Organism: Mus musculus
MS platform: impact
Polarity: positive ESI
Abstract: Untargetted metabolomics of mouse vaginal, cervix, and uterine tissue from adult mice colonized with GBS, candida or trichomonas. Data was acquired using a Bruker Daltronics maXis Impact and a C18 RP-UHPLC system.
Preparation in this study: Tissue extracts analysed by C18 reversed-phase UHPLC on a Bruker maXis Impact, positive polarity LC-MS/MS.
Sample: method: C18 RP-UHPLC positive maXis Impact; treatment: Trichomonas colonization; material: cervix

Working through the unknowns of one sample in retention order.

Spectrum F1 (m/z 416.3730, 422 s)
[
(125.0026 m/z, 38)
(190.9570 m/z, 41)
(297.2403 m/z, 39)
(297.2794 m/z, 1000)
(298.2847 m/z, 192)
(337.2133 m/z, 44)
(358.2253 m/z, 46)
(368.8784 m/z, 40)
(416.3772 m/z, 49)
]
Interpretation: Ion C24H50NO4+, likely [M]+ of C24H50NO4; structure open.
Possible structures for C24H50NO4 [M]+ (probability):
- CCCCCCCCCCCCCCCCC(=O)OCC[N+](C)(CCO)CCO (in silico), p=13%
- other, p=87%

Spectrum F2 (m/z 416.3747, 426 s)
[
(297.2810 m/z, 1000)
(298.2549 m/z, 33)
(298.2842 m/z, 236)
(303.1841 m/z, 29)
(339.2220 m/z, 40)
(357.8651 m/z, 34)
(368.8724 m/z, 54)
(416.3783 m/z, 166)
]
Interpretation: Ion C24H50NO4+, likely [M]+ of C24H50NO4; structure open.
Possible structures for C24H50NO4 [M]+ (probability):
- CCCCCCCCCCCCCCCCC(=O)OCC[N+](C)(CCO)CCO (in silico), p=13%
- other, p=87%

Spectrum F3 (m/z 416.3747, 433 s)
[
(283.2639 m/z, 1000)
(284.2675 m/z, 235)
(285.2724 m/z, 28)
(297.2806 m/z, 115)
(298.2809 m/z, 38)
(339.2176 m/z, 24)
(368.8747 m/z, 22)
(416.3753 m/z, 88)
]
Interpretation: Main product ions: 297.2806 C19H37O2+, 283.2639 C18H35O2+. Tentative composition C24H50NO4+.

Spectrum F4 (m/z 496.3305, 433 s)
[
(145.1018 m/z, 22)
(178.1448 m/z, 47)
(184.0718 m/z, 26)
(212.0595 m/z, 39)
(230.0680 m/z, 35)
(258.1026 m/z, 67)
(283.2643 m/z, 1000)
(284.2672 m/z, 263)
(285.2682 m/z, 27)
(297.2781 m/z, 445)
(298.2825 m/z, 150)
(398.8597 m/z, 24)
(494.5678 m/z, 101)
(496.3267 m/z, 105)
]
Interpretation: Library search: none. Candidate ion formulas, none certain: C24H50NO7S+, score 0.11.

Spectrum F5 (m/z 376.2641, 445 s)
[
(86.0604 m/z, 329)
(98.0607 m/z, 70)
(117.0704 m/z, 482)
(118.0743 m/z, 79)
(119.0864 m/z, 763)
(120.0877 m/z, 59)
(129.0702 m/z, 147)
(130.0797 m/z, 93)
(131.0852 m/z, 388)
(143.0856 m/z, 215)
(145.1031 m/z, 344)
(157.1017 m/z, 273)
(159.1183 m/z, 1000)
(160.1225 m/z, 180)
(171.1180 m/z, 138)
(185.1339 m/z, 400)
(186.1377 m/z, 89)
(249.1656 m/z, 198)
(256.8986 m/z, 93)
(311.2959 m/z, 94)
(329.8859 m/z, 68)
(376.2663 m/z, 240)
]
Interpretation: Fragment formulas: 159.1183 C12H15+, 119.0864 C9H11+, 117.0704 C9H9+. Ion C26H34NO+, likely [M+H]+ of C26H33NO; structure open.

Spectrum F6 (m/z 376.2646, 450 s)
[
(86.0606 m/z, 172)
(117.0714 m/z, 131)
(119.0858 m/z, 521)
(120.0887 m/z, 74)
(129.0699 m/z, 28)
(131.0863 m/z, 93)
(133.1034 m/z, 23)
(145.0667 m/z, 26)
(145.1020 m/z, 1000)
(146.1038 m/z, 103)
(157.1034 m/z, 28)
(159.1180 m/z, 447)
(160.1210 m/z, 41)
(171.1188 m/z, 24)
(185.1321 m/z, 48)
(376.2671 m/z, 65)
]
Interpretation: Fragments: 159.1180 C12H15+, 145.1020 C11H13+, 119.0858 C9H11+. Ion C26H34NO+, likely [M+H]+ of C26H33NO; structure open.

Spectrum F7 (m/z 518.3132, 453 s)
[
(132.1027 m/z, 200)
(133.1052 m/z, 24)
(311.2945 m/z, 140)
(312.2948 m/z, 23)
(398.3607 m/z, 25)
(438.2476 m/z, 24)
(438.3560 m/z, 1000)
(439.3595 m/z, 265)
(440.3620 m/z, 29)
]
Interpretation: Assigned ions: 438.3560 C24H49NNaO4+, 311.2945 C20H39O2+, 132.1027 C6H14NO2+. Ion C24H49NNaO7S+, likely [M+Na]+ of C24H49NO7S; structure open.
Possible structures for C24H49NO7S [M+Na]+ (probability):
- CCCCCCCCCCCCCCCCCC(=O)OCCN(CCO)CCOS(=O)(=O)O (in silico), p=21%
- other, p=79%

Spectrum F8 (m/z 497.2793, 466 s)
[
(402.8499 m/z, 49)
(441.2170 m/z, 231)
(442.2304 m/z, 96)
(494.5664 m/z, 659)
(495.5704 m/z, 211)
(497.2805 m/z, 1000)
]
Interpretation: Tentative composition C24H41N4O5S+. This scan alone may not settle the call.

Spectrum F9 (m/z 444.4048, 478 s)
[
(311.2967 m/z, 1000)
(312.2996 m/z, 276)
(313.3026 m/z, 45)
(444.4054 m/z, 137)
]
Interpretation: Tentative composition C26H54NO4+.
Possible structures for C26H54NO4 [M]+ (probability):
- CCCCCCCCCCCCCCCCCC(=O)OCC[N+](C)(C)CCOCCO (in silico), p=11%
- other, p=89%

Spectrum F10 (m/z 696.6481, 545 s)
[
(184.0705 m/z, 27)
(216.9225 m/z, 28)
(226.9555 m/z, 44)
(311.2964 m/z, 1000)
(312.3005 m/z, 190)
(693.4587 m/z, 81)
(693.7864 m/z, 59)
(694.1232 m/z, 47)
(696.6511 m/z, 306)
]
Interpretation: Tentative composition C43H86NO5+.
Possible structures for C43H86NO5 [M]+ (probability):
- 2-hydroxyethyl-methyl-bis(2-octadecanoyloxyethyl)azanium, CCCCCCCCCCCCCCCCCC(=O)OCC[N+](C)(CCO)CCOC(=O)CCCCCCCCCCCCCCCCC, p=48%
- other, p=52%

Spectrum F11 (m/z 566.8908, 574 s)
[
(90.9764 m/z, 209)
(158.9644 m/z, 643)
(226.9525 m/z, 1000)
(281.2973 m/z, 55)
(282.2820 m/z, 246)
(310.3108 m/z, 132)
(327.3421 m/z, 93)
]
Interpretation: Likely salt cluster ion: C8O8F12Na5+.

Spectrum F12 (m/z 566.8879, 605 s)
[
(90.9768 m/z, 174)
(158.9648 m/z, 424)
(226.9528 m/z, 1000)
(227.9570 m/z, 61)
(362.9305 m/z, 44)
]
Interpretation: Likely inorganic or metal-containing ion.

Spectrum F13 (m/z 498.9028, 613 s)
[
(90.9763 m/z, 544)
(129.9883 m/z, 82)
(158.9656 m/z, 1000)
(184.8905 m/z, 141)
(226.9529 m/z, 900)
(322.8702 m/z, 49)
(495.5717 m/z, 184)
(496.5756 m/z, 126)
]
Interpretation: Likely salt cluster ion: C7H3O10F6Na6+.

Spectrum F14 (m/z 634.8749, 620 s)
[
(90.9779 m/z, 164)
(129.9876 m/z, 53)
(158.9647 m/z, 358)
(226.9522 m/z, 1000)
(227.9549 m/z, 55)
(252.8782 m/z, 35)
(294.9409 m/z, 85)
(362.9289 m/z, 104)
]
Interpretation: Likely inorganic or metal-containing ion.

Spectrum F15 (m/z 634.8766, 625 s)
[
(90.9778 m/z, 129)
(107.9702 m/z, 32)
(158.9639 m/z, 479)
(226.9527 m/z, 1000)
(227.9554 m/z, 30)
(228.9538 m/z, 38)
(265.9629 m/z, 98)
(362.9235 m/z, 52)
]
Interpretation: Likely inorganic or metal-containing ion.

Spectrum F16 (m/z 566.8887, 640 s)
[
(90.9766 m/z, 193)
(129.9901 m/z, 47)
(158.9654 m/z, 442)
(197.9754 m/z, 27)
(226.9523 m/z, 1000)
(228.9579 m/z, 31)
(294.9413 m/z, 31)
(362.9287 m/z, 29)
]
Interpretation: Likely inorganic or metal-containing ion.

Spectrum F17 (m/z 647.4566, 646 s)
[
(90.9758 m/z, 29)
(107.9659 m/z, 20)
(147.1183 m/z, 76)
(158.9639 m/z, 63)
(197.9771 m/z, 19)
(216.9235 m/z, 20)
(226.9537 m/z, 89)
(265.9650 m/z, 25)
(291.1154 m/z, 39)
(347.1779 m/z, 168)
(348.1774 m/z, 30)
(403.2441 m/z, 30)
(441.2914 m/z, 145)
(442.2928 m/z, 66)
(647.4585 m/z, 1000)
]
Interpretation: Ion C42H64O3P+, likely [M+H]+ of C42H63O3P; structure open. Class: Benzene and substituted derivatives. This scan alone may not settle the call.
Possible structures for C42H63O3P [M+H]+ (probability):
- Irgafos 168, CC(C)(C)c1ccc(OP(Oc2ccc(C(C)(C)C)cc2C(C)(C)C)Oc2ccc(C(C)(C)C)cc2C(C)(C)C)c(C(C)(C)C)c1, p=30%
- tris(3,5-ditert-butylphenyl) phosphite, CC(C)(C)c1cc(OP(Oc2cc(C(C)(C)C)cc(C(C)(C)C)c2)Oc2cc(C(C)(C)C)cc(C(C)(C)C)c2)cc(C(C)(C)C)c1, p=5%
- other, p=65%

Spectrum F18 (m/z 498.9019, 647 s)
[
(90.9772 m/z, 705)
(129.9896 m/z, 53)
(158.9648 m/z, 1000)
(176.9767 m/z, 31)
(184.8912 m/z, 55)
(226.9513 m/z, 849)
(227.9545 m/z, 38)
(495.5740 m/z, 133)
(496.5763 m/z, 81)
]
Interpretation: Likely salt cluster ion: C7H3O10F6Na6+.

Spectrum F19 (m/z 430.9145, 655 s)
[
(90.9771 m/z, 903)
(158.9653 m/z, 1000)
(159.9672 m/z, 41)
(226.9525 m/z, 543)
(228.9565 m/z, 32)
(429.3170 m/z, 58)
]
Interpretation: Likely salt cluster ion: C6H6O12Na7+.

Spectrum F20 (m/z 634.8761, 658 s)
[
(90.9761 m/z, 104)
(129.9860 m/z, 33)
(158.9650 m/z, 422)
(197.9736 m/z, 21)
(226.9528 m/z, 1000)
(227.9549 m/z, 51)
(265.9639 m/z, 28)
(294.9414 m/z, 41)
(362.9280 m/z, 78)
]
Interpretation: Likely inorganic or metal-containing ion.

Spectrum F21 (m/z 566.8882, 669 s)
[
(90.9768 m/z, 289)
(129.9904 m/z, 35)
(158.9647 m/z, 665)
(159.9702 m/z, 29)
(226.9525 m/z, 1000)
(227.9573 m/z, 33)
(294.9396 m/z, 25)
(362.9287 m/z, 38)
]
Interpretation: Likely inorganic or metal-containing ion.

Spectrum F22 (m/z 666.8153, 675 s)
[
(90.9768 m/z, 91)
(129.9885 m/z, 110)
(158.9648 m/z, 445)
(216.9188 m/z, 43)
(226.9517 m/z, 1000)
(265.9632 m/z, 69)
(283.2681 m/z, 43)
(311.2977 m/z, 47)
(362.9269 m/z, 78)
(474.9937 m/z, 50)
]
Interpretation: Likely inorganic or metal-containing ion.
